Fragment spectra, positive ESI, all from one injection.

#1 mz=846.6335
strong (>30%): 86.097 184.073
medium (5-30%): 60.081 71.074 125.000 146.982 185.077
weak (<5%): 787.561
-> Best ion formula, uncertain: C48H90NNaO7P+. Likely class: Glycerophospholipids. This ion alone may not settle the call. Retention 3.4 min.
Peak assignments: 60.081 = C3H10N+; 86.097 = C5H12N+; 146.982 = C2H5NaO4P+; 787.561 = C45H81NaO7P+ loss of C3H9N

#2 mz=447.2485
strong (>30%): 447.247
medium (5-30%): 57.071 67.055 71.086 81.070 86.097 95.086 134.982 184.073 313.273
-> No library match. Formula: undetermined. Small ions: 95.086 C7H11+, 86.097 C5H12N+, 81.070 C6H9+, 71.086 C5H11+, 67.055 C5H7+, 57.071 C4H9+. Retention 3.4 min.

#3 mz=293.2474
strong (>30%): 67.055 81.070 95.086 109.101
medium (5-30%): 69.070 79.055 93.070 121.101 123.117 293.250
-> A weak lead: FA 18:3 methyl ester, C19H32O2, [M+H]+. Retention 3.4 min.
Peak assignments: 67.055 = C5H7+; 69.070 = C5H9+; 79.055 = C6H7+; 81.070 = C6H9+; 93.070 = C7H9+; 95.086 = C7H11+; 109.101 = C8H13+; 121.101 = C9H13+; 123.117 = C9H15+; 293.250 = C19H33O2+ (precursor)

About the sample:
Species: Mus musculus
MS platform: Q Exactive Plus
Study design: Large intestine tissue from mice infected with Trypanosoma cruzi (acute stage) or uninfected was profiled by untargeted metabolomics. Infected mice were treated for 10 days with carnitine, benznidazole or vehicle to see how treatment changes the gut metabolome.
Sample metadata: material: large intestine tissue; time: 10 days of treatment; health: acute Chagas disease (T. cruzi infected); intestine segment position: C; treatment: benznidazole
Title: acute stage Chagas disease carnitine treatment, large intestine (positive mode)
